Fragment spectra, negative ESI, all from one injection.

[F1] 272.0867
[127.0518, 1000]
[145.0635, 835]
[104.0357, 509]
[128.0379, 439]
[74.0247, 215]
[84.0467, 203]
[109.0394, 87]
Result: Ion formula probably C9H19ClNO6-. This ion alone may not settle the call. Much of the strong signal is not assigned to this ion. Eluted at 373 s. Energy setting: 30.

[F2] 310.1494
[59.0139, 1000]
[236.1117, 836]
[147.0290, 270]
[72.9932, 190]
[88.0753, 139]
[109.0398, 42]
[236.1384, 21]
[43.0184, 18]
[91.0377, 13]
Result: Ranked ion formulas (unconfirmed): C12H24NO8- 0.86; C16H24NO3S- 0.13. Assuming C12H24NO8-: peaks explained: 236.1117 C9H18NO6-, 147.0290 C5H7O5-, 88.0753 C4H10NO-, 72.9932 C2HO3-, 59.0139 C2H3O2-. Eluted at 375 s. Energy setting: 30.

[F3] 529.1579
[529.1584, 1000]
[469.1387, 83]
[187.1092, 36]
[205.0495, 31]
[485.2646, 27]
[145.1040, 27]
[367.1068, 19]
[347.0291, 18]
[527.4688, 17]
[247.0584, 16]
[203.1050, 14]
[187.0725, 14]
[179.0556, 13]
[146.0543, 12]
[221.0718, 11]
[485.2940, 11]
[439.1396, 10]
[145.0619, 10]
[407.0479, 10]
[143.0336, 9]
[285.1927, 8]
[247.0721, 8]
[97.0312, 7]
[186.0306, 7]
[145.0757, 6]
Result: Neutral losses: C2H4O2 to 469.1387, C6H10O5 to 367.1068, C12H20O10 to 205.0495. Fragments with one fitting formula: 97.0312 C5H5O2-. Eluted at 377 s. Energy setting: 30.

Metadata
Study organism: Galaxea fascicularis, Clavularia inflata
Acquired on: ABI Sciex 6600 TripleTOF
Time: 72 h
Method: HILIC, negative mode
Material: whole coral holobiont
Treatment: heat stress (33 °C)
Sample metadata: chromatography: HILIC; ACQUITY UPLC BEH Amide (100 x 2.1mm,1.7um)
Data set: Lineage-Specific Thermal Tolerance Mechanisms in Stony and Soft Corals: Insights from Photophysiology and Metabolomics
